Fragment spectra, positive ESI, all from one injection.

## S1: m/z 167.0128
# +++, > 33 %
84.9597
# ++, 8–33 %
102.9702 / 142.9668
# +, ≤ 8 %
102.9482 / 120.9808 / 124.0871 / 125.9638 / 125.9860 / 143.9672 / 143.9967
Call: Reads as inorganic or metal-containing ion. Confidence 0.80. Retention time: 326 s.

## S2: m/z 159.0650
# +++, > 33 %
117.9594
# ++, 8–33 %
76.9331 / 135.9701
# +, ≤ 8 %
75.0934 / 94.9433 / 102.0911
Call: Reads as inorganic or metal-containing ion. Confidence 0.80. Retention time: 328 s.

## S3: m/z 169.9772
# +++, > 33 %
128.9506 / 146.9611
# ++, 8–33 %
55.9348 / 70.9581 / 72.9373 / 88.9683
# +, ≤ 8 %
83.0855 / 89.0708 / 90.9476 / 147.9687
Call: Reads as inorganic or metal-containing ion. Confidence 0.80. Retention time: 329 s.

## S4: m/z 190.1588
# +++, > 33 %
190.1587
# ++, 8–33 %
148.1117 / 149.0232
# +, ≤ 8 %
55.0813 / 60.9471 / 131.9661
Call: Likely formula C13H19N ([M+H]+, ion C13H20N+). Retention time: 331 s.

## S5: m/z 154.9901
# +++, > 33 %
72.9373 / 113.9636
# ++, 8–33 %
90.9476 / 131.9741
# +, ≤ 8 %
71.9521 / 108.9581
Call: Reads as inorganic or metal-containing ion. Confidence 0.80. Retention time: 333 s.

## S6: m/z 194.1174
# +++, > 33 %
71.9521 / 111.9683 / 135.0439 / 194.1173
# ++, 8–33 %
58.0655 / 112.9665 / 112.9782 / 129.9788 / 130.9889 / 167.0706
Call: Likely formula C11H16NO2 ([M]+, ion C11H16NO2+). Much of the strong signal is not assigned to this ion. Retention time: 336 s.

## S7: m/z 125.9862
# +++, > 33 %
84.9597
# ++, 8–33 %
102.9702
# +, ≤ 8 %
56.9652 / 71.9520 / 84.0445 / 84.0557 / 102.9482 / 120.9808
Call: Reads as calcium adduct ion (CaC3H4NO2+). Confidence 0.65. Retention time: 337 s.

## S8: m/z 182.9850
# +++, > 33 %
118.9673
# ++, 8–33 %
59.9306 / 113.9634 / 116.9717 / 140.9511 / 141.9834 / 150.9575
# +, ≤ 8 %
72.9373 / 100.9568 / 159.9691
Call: Reads as inorganic or metal-containing ion. Confidence 0.80. Retention time: 338 s.

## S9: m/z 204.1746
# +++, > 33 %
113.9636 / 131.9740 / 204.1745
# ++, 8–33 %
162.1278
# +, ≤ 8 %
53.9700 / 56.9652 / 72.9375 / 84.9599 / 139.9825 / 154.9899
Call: Tentative composition C14H22N+. Another ion of the same compound would help confirm this. Much of the strong signal is not assigned to this ion. Retention time: 338 s.

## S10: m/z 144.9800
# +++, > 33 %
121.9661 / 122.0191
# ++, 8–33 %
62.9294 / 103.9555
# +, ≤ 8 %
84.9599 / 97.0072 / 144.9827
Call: Reads as inorganic or metal-containing ion. Confidence 0.80. Retention time: 339 s.

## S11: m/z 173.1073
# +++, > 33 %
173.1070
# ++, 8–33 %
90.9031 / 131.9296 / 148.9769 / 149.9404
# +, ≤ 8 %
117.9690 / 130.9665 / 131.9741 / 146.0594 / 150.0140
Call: Reads as inorganic or metal-containing ion. Confidence 0.80. Retention time: 339 s.

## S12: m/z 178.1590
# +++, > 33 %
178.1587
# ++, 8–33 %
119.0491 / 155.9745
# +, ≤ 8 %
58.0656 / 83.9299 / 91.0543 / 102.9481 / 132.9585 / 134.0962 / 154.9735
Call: Tentative composition C12H20N+. Retention time: 340 s.

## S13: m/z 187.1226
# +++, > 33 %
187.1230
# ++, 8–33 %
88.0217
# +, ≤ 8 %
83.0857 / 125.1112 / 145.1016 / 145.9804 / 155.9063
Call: Tentative composition C12H15N2+. This scan alone may not settle the call. Retention time: 341 s.

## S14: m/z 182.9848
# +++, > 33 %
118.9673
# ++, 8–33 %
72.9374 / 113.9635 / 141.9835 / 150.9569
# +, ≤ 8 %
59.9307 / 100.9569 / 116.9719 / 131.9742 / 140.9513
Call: Reads as inorganic or metal-containing ion. Confidence 0.80. Retention time: 349 s.

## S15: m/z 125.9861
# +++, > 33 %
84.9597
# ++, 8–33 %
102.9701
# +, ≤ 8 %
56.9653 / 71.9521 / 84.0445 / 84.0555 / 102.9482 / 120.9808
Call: Reads as calcium adduct ion (CaC3H4NO2+). Confidence 0.65. Retention time: 350 s.

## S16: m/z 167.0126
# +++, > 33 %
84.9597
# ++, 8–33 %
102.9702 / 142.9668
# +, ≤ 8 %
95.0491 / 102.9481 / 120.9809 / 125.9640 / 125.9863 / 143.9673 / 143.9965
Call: Reads as inorganic or metal-containing ion. Confidence 0.80. Retention time: 350 s.

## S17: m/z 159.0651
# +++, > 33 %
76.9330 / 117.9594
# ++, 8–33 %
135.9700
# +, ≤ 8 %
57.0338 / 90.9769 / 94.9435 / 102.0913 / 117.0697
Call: Reads as inorganic or metal-containing ion. Confidence 0.80. Retention time: 351 s.

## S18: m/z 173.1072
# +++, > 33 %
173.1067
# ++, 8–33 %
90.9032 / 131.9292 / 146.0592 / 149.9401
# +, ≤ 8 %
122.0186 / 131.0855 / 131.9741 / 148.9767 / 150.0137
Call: Reads as inorganic or metal-containing ion. Confidence 0.80. Retention time: 352 s.

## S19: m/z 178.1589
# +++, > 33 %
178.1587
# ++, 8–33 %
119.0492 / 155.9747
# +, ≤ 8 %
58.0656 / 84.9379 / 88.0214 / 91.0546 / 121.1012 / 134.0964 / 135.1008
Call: Tentative composition C12H20N+. Retention time: 353 s.

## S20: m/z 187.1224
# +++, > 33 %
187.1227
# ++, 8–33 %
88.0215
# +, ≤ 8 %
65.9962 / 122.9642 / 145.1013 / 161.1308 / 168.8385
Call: Tentative composition C12H15N2+. This scan alone may not settle the call. Retention time: 353 s.

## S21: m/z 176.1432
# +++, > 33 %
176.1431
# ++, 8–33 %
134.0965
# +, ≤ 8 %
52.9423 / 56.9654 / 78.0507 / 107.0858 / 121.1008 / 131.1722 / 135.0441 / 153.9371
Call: Composition C12H18N+; not identified further. This scan alone may not settle the call. Confidence 0.97. Retention time: 355 s.
Annotated peaks: 107.0858 C8H11+ (loss of C4H7N); 121.1008 C9H13+ (loss of C3H5N); 134.0965 C9H12N+ (loss of C3H6); 176.1431 C12H18N+ (precursor)

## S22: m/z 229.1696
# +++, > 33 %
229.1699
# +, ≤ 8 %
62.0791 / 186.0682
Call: Composition C15H21N2+; not identified further. This scan alone may not settle the call. Retention time: 357 s.

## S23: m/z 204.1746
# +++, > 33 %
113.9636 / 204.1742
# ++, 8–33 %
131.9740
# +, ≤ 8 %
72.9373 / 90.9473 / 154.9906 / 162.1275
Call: Tentative composition C14H22N+. Another ion of the same compound would help confirm this. Much of the strong signal is not assigned to this ion. Retention time: 357 s.

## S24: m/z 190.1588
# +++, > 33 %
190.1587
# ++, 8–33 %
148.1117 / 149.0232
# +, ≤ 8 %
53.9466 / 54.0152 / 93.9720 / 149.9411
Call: Tentative composition C13H20N+. Retention time: 359 s.

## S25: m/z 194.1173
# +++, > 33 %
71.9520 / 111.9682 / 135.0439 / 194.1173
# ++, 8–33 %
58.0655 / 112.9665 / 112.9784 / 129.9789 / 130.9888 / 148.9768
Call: Likely formula C11H16NO2 ([M]+, ion C11H16NO2+). Retention time: 360 s.

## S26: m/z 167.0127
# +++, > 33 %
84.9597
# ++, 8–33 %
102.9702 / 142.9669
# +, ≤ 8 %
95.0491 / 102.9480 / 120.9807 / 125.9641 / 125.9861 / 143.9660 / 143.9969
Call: Reads as inorganic or metal-containing ion. Confidence 0.80. Retention time: 362 s.

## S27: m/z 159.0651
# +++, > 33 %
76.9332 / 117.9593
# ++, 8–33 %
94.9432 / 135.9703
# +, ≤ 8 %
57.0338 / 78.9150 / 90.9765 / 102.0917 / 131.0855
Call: Reads as inorganic or metal-containing ion. Confidence 0.80. Retention time: 363 s.

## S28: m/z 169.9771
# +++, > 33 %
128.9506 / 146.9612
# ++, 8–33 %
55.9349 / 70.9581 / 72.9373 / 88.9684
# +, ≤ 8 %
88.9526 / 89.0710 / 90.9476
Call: Reads as inorganic or metal-containing ion. Confidence 0.80. Retention time: 363 s.

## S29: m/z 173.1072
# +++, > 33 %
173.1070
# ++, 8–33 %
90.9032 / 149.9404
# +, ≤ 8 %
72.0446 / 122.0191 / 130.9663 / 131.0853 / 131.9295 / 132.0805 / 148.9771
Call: Reads as inorganic or metal-containing ion. Confidence 0.80. Retention time: 363 s.

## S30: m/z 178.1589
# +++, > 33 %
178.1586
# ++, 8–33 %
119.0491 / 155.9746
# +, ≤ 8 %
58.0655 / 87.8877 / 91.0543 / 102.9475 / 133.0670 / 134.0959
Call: Tentative composition C12H20N+. Retention time: 366 s.

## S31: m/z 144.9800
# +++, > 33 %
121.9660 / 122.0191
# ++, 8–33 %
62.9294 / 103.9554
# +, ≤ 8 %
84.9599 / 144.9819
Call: Reads as inorganic or metal-containing ion. Confidence 0.80. Retention time: 367 s.

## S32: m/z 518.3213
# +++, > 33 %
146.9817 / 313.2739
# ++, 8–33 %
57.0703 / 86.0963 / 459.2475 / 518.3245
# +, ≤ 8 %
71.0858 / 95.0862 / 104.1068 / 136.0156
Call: Probably LPC 16:0, C24H50NO7P, as [M+Na]+. Confidence 0.70. Retention time: 368 s.
Annotated peaks: 57.0703 C4H9+; 71.0858 C5H11+; 86.0963 C5H12N+; 95.0862 C7H11+; 104.1068 C5H14NO+; 146.9817 C2H5NaO4P+; 313.2739 C19H37O3+; 459.2475 C21H41NaO7P+ (loss of C3H9N); 518.3245 C24H50NNaO7P+ (precursor)

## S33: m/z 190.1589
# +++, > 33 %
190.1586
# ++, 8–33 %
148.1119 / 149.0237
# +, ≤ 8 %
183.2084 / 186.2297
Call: Likely formula C13H19N ([M+H]+, ion C13H20N+). Retention time: 369 s.

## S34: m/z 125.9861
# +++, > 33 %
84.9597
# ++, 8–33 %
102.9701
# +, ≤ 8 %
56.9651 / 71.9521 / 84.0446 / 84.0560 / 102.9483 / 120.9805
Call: Reads as calcium adduct ion (CaC3H4NO2+). Confidence 0.65. Retention time: 370 s.

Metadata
Organism: Rattus norvegicus
Mass spectrometer: Q Exactive
Preparation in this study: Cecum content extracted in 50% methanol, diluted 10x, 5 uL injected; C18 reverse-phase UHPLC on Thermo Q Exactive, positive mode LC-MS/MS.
Sample: setting: site NY; method: C18 reverse phase, positive mode, Q Exactive; material: cecum; extract: 50% MeOH
Study: CMI - SEED - Cecum Metabolomics
Keywords: rat, cecum, SEED, CMI
